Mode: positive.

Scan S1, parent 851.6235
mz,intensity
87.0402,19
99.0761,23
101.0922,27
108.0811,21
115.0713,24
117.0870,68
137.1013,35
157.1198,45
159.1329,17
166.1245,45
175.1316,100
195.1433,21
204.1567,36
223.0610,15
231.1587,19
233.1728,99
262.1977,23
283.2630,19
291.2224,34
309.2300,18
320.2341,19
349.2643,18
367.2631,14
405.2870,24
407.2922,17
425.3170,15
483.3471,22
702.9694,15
Tentative composition C48H88N2O8P+. Another ion of the same compound would help confirm this. Retention 401 s.
Peaks:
- m/z 108.0811 C7H10N+
- m/z 175.1316 C9H19O3+
- m/z 204.1567 C10H22NO3+
- m/z 233.1728 C12H25O4+
- m/z 262.1977 C13H28NO4+
- m/z 283.2630 C18H35O2+

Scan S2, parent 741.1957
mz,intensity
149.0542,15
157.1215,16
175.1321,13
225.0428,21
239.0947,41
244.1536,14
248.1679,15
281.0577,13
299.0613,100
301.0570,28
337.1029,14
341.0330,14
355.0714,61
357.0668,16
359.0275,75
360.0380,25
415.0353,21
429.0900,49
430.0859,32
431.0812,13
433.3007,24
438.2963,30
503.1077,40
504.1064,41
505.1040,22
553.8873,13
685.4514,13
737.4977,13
Reads as siloxane background ion. This scan alone may not settle the call. Retention 386 s.

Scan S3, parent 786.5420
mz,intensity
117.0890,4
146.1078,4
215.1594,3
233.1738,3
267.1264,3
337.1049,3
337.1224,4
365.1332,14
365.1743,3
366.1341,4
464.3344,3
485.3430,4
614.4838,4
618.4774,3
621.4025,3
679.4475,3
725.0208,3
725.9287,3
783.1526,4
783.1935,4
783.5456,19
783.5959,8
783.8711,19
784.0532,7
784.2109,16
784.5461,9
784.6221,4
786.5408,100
Tentative composition C46H77NO7P+. Another ion of the same compound would help confirm this. Retention 371 s.

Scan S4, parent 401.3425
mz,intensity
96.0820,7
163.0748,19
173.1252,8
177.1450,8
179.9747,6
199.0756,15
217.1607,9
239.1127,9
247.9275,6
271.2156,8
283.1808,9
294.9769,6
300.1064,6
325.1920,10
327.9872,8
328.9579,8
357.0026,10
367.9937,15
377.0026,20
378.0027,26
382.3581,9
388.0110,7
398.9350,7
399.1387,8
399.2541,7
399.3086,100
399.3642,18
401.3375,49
The ion is C27H45O2+. This scan alone may not settle the call. Some main peaks are unassigned, so the spectrum may be mixed. Retention 363 s.

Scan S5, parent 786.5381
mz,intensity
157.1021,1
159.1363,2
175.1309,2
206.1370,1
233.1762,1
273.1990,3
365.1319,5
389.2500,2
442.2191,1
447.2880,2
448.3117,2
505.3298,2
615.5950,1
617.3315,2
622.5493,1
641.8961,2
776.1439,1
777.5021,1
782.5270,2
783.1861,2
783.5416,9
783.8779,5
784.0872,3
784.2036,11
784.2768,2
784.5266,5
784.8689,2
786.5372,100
Tentative composition C46H77NO7P+. Another ion of the same compound would help confirm this. Retention 372 s.

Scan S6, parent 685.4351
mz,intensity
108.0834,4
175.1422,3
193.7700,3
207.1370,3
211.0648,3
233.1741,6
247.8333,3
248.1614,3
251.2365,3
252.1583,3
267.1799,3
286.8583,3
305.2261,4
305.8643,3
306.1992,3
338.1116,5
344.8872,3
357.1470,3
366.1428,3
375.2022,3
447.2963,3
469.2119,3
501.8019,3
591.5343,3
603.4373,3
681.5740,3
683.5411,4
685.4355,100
The ion is C42H63NaO4P+. Another ion of the same compound would help confirm this. Retention 381 s.

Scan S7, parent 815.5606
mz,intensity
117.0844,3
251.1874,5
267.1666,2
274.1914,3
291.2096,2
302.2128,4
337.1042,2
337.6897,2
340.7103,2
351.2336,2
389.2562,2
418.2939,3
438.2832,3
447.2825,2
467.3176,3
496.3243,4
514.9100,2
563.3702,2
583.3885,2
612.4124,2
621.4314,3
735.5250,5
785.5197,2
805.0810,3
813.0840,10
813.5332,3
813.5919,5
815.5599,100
Tentative composition C46H81NaO8P+. Another ion of the same compound would help confirm this. Retention 380 s.

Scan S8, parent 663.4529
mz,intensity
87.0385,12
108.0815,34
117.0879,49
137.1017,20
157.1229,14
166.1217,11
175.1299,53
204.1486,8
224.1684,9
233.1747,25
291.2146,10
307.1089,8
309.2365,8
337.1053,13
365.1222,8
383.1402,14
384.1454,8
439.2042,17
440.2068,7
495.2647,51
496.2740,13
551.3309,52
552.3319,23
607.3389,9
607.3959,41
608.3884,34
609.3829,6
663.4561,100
The ion is C42H64O4P+. This scan alone may not settle the call. Retention 381 s.

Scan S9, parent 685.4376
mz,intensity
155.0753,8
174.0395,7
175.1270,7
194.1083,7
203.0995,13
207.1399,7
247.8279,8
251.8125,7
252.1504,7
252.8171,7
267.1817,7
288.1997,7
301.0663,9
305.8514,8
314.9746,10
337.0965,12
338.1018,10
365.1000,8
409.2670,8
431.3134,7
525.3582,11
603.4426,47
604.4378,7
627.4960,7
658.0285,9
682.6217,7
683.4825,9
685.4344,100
The ion is C42H63NaO4P+. Another ion of the same compound would help confirm this. Retention 381 s.

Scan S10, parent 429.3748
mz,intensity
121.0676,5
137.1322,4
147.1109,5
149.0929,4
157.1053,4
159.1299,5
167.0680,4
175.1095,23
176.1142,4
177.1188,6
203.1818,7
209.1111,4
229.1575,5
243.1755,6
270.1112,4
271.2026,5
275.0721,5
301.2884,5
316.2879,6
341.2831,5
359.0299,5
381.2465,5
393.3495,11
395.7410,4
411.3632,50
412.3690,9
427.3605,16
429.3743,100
Tentative composition C29H49O2+. Retention 364 s.
Peaks:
- m/z 137.1322 C10H17+
- m/z 175.1095 C12H15O+
- m/z 229.1575 C16H21O+
- m/z 243.1755 C17H23O+
- m/z 271.2026 C19H27O+
- m/z 301.2884 C22H37+
- m/z 341.2831 C24H37O+ loss of C5H12O
- m/z 393.3495 C29H45+ loss of 2 H2O
- m/z 411.3632 C29H47O+ loss of H2O
- m/z 429.3743 C29H49O2+ precursor

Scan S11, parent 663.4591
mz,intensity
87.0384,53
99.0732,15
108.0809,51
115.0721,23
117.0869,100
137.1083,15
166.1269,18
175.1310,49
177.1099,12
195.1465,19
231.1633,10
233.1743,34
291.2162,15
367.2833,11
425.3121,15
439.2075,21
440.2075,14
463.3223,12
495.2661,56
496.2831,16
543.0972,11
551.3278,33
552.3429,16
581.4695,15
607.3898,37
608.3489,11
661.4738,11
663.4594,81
Neutral losses: C4H8 to 607.3898. Small ions: 137.1083 C8H13N2+, 108.0809 C7H10N+. No formula scored well. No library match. Retention 380 s.

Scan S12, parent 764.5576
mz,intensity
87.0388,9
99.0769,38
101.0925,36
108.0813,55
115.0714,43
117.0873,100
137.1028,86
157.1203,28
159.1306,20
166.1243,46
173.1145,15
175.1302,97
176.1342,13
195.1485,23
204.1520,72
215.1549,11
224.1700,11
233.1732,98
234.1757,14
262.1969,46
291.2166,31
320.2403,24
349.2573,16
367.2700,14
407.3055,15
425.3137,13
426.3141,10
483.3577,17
Tentative composition C42H79NNaO9+. Another ion of the same compound would help confirm this. Retention 372 s.

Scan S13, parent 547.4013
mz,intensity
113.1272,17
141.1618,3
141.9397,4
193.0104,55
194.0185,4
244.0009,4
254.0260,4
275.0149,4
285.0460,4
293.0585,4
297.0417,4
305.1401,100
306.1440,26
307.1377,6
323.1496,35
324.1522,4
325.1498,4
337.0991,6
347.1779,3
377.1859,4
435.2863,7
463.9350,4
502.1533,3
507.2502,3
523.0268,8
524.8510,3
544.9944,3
C33H55O6+; most likely C33H54O6 as [M+H]+. No structure assigned. Likely class: Benzene and substituted derivatives. Retention 431 s.
Peaks:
- m/z 193.0104 C9H5O5+
- m/z 305.1401 C17H21O5+
- m/z 323.1496 C17H23O6+
Chance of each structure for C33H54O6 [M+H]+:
- Tris(2-ethylhexyl)trimellitate, CCCCC(CC)COC(=O)c1ccc(C(=O)OCC(CC)CCCC)c(C(=O)OCC(CC)CCCC)c1 (30%)
- trioctyl benzene-1,2,4-tricarboxylate, CCCCCCCCOC(=O)c1ccc(C(=O)OCCCCCCCC)c(C(=O)OCCCCCCCC)c1 (14%)
- tris(6-methylheptyl) benzene-1,2,4-tricarboxylate, CC(C)CCCCCOC(=O)c1ccc(C(=O)OCCCCCC(C)C)c(C(=O)OCCCCCC(C)C)c1 (9%)
- trioctan-2-yl benzene-1,2,4-tricarboxylate, CCCCCCC(C)OC(=O)c1ccc(C(=O)OC(C)CCCCCC)c(C(=O)OC(C)CCCCCC)c1 (4%)
- something else (43%)

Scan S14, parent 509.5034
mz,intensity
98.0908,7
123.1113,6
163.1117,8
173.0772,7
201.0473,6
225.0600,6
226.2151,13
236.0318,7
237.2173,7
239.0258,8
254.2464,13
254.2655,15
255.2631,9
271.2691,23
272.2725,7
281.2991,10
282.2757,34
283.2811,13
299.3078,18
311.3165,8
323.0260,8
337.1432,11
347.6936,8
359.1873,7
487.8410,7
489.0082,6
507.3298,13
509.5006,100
The ion is C32H65N2O2+. This scan alone may not settle the call. Retention 422 s.

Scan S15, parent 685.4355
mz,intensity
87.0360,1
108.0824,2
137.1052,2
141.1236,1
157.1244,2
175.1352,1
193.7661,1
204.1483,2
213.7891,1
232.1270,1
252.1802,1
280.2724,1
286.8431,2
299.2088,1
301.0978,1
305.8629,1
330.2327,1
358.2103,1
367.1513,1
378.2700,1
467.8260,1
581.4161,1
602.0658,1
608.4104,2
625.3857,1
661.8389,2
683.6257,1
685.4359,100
The ion is C42H63NaO4P+. Another ion of the same compound would help confirm this. Retention 383 s.

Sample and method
Sample origin: Homo sapiens
Instrument: maXis
Study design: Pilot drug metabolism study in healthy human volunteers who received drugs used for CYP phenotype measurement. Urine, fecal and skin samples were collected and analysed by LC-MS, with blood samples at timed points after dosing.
Clinical group: healthy
Material: skin
Title: DrugMetabolism
